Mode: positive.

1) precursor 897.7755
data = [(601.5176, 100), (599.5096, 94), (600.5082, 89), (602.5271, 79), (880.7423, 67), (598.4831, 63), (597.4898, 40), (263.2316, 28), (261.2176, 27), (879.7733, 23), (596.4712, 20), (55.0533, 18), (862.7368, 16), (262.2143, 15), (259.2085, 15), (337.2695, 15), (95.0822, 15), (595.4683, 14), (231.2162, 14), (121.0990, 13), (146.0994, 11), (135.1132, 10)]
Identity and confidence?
The ion is C57H102NO6+. Likely class: Glycerolipids. What was isolated is the M+1 isotope of that ion. Estimated probability 0.97. It comes off at 10.0 min.

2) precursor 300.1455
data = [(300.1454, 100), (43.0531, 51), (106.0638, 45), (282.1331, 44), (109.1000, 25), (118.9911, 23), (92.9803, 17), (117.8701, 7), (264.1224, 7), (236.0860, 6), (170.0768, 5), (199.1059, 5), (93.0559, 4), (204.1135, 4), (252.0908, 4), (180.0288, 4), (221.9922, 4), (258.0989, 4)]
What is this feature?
Ion formula probably C14H22NO6+. This spectrum alone may not be enough to confirm it. Estimated probability 0.55. It comes off at 10.1 min.
Peaks:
  43.0531 C3H7+
  106.0638 C7H8N+
  109.1000 C8H13+
  264.1224 C14H18NO4+ (loss of 2 H2O)
  282.1331 C14H20NO5+ (loss of H2O)
  300.1454 C14H22NO6+ precursor

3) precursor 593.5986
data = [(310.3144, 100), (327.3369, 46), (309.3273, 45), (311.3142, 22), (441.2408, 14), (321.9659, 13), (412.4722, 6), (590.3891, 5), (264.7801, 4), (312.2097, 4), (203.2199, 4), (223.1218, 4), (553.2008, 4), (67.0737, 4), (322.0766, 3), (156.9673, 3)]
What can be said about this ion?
The ion is C38H77N2O2+. This scan alone may not settle the call. Much of the strong signal is not assigned to this ion. It comes off at 8.8 min.

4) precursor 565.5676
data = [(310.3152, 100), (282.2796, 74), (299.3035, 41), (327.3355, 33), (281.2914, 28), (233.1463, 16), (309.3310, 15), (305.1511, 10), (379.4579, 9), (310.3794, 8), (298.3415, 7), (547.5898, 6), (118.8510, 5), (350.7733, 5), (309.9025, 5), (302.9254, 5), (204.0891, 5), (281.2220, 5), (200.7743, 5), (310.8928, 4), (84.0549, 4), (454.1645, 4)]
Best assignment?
The ion is C36H73N2O2+. This scan alone may not settle the call. Much of the strong signal is not assigned to this ion. It comes off at 10.7 min.

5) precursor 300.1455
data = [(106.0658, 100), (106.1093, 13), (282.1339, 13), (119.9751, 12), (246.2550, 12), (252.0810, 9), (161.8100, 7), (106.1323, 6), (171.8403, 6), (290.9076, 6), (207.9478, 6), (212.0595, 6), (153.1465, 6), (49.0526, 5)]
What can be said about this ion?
Losses from the precursor: H2O to 282.1339. Tentative formulas, best first: C14H22NO6+ 0.52. If right, neutral C14H21NO6, [M+H]+. If C14H22NO6+: main product ions: 282.1339 C14H20NO5+, 106.0658 C7H8N+. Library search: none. It comes off at 9.0 min.

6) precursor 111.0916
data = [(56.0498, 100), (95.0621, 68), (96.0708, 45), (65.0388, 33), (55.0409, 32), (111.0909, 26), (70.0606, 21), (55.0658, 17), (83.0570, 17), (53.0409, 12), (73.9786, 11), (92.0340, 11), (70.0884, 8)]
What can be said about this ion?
The ion is C6H11N2+. Much of the strong signal is not assigned to this ion. It comes off at 8.9 min.

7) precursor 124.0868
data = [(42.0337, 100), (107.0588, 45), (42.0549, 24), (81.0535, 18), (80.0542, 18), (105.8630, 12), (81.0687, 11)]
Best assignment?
Ion C6H10N3+, likely [M+H]+ of C6H9N3; structure open. It comes off at 9.7 min.

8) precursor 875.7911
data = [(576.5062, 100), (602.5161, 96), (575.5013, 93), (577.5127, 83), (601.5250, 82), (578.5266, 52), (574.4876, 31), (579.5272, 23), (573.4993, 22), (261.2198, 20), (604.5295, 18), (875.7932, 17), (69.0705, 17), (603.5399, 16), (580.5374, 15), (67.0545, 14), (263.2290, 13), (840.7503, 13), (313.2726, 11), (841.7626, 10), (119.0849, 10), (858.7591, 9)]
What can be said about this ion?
The ion is C55H104NO6+. Likely class: Glycerolipids. What was isolated is the M+1 isotope of that ion. Estimated probability 0.95. It comes off at 10.7 min.

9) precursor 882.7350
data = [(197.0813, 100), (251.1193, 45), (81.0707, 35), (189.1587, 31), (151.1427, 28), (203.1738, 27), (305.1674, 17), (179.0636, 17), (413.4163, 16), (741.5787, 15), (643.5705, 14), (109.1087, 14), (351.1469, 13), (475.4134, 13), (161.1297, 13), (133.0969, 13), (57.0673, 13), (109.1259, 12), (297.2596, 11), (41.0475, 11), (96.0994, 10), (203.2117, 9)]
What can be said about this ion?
Ion formula probably C59H96NO4+. This scan alone may not settle the call. Much of the strong signal is not assigned to this ion. It comes off at 9.1 min.

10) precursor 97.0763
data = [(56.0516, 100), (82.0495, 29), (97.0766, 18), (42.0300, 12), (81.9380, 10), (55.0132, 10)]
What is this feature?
Ion formula probably C5H9N2+. This spectrum alone may not be enough to confirm it. Much of the strong signal is not assigned to this ion. It comes off at 9.0 min.

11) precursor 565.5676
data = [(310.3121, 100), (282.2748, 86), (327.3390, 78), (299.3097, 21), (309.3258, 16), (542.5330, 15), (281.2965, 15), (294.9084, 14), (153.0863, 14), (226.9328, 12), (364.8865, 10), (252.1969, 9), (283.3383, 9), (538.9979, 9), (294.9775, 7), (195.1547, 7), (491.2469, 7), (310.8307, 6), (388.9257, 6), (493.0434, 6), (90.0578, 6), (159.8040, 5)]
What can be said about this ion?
Ion formula probably C36H73N2O2+. This scan alone may not settle the call. It comes off at 9.2 min.

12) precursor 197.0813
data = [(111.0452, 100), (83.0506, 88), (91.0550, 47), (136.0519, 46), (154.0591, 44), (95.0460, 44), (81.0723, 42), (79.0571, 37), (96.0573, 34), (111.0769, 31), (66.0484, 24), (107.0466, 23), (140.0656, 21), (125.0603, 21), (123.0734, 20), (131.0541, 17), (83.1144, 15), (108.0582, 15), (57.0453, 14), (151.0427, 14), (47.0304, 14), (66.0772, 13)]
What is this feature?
Ion C10H13O4+, likely [M+H]+ of C10H12O4; structure open. Much of the strong signal is not assigned to this ion. It comes off at 9.5 min.

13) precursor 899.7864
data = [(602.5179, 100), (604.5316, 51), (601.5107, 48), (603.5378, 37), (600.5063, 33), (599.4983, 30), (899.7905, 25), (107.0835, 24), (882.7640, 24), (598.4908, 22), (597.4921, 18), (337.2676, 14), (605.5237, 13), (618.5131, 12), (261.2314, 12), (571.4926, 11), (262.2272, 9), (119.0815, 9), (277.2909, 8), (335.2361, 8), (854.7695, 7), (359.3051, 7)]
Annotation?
The ion is C57H104NO6+. Likely class: Glycerolipids. What was isolated is the M+1 isotope of that ion. Estimated probability 0.91. It comes off at 10.4 min.

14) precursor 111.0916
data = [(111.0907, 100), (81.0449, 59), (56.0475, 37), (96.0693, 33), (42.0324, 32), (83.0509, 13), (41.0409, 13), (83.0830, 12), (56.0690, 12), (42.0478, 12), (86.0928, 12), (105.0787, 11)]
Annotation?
The ion is C6H11N2+. This scan alone may not settle the call. It comes off at 10.9 min.

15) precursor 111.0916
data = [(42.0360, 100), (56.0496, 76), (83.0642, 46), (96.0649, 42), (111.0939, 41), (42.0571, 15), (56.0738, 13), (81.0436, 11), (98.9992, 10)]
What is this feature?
The ion is C6H11N2+. Much of the strong signal is not assigned to this ion. It comes off at 10.5 min.

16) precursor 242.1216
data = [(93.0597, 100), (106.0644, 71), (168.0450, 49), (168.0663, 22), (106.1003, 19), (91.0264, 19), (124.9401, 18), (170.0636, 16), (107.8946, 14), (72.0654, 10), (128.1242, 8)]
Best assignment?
Ion formula probably C12H20NO2S+. This scan alone may not settle the call. It comes off at 9.0 min.

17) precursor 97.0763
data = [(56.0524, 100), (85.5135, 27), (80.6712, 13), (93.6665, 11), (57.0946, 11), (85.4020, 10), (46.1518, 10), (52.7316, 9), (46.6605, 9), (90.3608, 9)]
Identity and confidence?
Ion formula probably C5H9N2+. This scan alone may not settle the call. Much of the strong signal is not assigned to this ion. It comes off at 9.1 min.

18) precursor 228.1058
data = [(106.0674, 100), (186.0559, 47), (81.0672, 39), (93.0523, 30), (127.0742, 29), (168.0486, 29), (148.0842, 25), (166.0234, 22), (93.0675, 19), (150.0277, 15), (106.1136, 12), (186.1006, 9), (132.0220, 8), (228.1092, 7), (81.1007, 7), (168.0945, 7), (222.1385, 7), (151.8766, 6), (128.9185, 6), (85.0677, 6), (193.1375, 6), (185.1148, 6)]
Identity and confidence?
Ion formula probably C11H18NO2S+. This scan alone may not settle the call. Much of the strong signal is not assigned to this ion. It comes off at 9.3 min.

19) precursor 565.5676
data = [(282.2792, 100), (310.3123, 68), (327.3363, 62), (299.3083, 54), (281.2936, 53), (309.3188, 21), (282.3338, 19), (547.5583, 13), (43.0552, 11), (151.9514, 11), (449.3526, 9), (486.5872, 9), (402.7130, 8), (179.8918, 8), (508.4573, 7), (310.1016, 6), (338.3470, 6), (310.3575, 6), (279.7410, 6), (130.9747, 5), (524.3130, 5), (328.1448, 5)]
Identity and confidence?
[M+H]+ of C36H72N2O2; probably N-[2-(hexadecanoylamino)ethyl]octadecanamide, CCCCCCCCCCCCCCCCCC(=O)NCCNC(=O)CCCCCCCCCCCCCCC or a near isomer. Likely class: Fatty Acyls. This scan alone may not settle the call. Estimated probability 0.74. It comes off at 10.0 min.
Peaks:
  281.2936 C18H37N2+
  282.2792 C18H36NO+
  327.3363 C20H43N2O+
  547.5583 C36H71N2O+ (loss of H2O)
Structure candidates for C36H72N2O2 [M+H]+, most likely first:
  N-[2-(hexadecanoylamino)ethyl]octadecanamide, CCCCCCCCCCCCCCCCCC(=O)NCCNC(=O)CCCCCCCCCCCCCCC, p=74%
  none of these, p=26%

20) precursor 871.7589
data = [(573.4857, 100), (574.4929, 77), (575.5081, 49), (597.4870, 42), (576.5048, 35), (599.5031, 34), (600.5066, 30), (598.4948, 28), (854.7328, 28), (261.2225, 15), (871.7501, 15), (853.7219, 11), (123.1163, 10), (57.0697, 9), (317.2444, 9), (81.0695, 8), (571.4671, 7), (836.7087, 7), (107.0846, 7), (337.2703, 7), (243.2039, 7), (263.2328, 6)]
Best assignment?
The ion is C55H100NO6+. Likely class: Glycerolipids. What was isolated is the M+1 isotope of that ion. Estimated probability 0.95. It comes off at 9.8 min.

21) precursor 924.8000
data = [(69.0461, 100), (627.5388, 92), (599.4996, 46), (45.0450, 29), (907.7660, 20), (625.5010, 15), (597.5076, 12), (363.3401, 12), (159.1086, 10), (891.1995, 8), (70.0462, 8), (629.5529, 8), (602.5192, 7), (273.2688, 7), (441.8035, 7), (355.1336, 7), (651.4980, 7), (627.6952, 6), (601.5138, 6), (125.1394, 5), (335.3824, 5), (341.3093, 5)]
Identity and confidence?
The ion is C59H106NO6+. Likely class: Glycerolipids. Estimated probability 0.96. It comes off at 10.3 min.
Peaks:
  597.5076 C36H69O6+
  599.4996 C39H67O4+
  601.5138 C39H69O4+
  625.5010 C40H67NO4+•
  629.5529 C41H73O4+

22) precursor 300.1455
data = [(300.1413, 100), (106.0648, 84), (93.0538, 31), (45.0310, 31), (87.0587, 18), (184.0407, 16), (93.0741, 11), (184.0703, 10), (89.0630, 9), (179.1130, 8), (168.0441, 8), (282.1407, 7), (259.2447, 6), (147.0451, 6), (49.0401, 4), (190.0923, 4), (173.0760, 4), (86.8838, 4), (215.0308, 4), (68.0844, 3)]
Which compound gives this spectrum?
Small ions: 106.0648 C7H8N+, 93.0538 C3H9O3+. No confident formula. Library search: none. It comes off at 10.4 min.

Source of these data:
Species: Canis lupus familiaris
Study design: Primary metabolites were profiled in dog gastrointestinal tract contents from four sites: duodenum, ileum, colon and rectum. Samples came from six dogs euthanized for unrelated reasons.
Material: colon contents (pooled)
Method: LC-QTOF CSH column, positive mode, MS/MS
Project: Metabolomics Workbench ST000328 - GNPS - Primary metabolites at different points along dog gastrointestinal tract (CSH chromatography)
MassIVE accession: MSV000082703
